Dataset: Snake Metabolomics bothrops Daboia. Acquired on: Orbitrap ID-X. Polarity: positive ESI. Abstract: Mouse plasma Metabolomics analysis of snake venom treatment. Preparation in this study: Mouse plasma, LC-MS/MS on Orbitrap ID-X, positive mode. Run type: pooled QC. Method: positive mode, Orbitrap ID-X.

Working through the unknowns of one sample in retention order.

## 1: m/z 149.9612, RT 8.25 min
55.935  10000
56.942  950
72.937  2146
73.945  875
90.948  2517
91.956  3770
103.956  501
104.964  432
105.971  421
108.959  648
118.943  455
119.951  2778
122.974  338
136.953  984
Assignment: Reads as inorganic or metal-containing ion.

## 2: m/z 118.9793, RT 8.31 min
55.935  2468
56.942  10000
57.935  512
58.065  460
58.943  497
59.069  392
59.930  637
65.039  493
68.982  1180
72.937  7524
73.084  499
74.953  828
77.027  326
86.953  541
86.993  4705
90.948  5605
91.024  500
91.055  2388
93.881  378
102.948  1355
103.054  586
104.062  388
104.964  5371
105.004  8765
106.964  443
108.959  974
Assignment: Reads as iron adduct ion (FeC2H7O2+).

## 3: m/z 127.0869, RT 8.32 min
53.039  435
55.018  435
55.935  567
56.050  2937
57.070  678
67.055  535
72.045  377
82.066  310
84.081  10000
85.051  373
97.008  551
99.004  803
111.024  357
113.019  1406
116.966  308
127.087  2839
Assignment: Precursor loses HNCO to 84.081. C6H11N2O+; most likely C6H10N2O as [M+H]+. No structure assigned.
Candidates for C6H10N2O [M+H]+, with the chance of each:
C=CC1NC(=O)NC1C (in silico) (0.14)
4-ethyl-5,6-dihydro-1H-pyrimidin-2-one, CCC1=NC(=O)NCC1 (0.11)
5-ethyl-3,4-dihydro-1H-pyrimidin-2-one, CCC1=CNC(=O)NC1 (0.06)
5,6-dimethyl-3,4-dihydro-1H-pyrimidin-2-one, CC1=C(C)NC(=O)NC1 (0.04)
3,3a,4,5,6,6a-hexahydro-1H-cyclopenta[d]imidazol-2-one, O=C1NC2CCCC2N1 (0.03)
other (0.62)

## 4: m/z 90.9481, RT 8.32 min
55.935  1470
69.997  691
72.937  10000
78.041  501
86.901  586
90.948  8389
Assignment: Reads as iron adduct ion (FeH3O2+). This scan alone may not settle the call.

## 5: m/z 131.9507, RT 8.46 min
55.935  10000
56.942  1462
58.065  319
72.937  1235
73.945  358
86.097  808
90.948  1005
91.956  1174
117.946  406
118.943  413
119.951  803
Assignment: Reads as inorganic or metal-containing ion.

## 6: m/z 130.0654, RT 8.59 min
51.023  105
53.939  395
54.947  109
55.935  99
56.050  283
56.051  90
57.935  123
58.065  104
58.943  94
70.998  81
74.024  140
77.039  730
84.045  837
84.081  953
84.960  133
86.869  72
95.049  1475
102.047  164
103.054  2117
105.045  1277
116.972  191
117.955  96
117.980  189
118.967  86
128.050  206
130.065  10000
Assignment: Precursor loses HCN to 103.054. Fragment formulas: 103.054 C8H7+, 77.039 C6H5+, 51.023 C4H3+. Ion formula C9H8N+; adduct and structure open. Possibly formed in the source.

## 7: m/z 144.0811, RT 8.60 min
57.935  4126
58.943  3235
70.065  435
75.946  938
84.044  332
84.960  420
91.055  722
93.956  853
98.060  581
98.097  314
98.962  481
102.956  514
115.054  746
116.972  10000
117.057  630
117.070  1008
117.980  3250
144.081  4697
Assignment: Precursor loses HCN to 117.070. Ion formula probably C10H10N+. Possibly formed in the source. Much of the strong signal is not assigned to this ion.

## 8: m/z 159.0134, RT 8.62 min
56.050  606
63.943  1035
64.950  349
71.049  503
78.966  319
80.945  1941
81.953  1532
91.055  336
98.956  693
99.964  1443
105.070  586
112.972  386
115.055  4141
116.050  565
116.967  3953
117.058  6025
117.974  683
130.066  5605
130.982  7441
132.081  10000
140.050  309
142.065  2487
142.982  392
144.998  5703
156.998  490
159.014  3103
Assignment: Reads as inorganic or metal-containing ion. This scan alone may not settle the call.

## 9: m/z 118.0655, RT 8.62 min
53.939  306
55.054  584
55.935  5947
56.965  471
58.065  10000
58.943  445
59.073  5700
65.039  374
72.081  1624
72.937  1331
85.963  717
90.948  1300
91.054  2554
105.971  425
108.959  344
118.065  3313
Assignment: Precursor loses HCN to 91.054. Ion formula C8H8N+; adduct and structure open.

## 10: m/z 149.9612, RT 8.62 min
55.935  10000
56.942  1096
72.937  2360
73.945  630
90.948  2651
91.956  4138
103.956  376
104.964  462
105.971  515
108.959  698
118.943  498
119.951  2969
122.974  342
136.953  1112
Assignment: Reads as inorganic or metal-containing ion.

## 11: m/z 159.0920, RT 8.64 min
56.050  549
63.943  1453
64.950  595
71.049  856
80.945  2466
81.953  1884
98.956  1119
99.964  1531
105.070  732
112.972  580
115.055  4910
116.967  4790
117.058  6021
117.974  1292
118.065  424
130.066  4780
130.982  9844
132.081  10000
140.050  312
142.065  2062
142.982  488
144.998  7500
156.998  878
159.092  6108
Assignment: Precursor loses NH3 to 142.065, HCN to 132.081. Assigned ions: 142.065 C10H8N+, 132.081 C9H10N+, 130.066 C9H8N+, 115.055 C9H7+. Ion formula probably C10H11N2+.

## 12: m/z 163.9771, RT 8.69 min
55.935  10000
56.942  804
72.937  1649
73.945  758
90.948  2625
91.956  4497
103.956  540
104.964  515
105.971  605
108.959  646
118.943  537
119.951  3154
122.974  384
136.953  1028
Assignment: Reads as inorganic or metal-containing ion.

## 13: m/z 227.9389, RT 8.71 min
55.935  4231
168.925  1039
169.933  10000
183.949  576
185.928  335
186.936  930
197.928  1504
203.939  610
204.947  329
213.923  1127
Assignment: Reads as inorganic or metal-containing ion.

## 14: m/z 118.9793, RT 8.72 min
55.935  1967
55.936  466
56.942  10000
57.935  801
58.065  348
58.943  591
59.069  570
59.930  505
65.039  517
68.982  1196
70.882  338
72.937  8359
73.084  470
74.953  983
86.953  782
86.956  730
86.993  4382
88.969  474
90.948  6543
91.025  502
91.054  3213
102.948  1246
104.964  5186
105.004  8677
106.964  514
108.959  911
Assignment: Reads as iron adduct ion (FeC2H7O2+).

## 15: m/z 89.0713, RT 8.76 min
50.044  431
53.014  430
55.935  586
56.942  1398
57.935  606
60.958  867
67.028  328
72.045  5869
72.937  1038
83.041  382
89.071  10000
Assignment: Precursor loses NH3 to 72.045. C3H9N2O+; most likely C3H8N2O as [M+H]+. No structure assigned.
Candidates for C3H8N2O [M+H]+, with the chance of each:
1,1-Dimethylurea, CN(C)C(N)=O (0.15)
ethylurea, CCNC(N)=O (0.08)
alaninamide, CC(N)C(N)=O (0.06)
beta-alaninamide, NCCC(N)=O (0.05)
other (0.66)

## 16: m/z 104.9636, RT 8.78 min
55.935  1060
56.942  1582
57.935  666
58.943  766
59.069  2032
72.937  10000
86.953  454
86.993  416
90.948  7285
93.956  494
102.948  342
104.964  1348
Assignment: Reads as inorganic or metal-containing ion.

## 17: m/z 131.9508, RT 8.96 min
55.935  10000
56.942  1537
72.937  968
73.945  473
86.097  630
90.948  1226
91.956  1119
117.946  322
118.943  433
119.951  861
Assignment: Reads as inorganic or metal-containing ion.

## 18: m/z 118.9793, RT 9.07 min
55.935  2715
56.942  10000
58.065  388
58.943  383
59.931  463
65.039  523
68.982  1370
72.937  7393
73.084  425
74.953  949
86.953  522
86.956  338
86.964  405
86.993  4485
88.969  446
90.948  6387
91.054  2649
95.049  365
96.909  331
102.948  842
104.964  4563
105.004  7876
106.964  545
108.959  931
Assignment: Reads as iron adduct ion (FeC2H7O2+).

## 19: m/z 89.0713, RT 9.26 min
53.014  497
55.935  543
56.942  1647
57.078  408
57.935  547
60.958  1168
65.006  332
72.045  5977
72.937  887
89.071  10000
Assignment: Precursor loses NH3 to 72.045. C3H9N2O+; most likely C3H8N2O as [M+H]+. No structure assigned.
Candidates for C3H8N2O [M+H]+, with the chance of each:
1,1-Dimethylurea, CN(C)C(N)=O (0.15)
ethylurea, CCNC(N)=O (0.08)
alaninamide, CC(N)C(N)=O (0.06)
beta-alaninamide, NCCC(N)=O (0.05)
other (0.66)
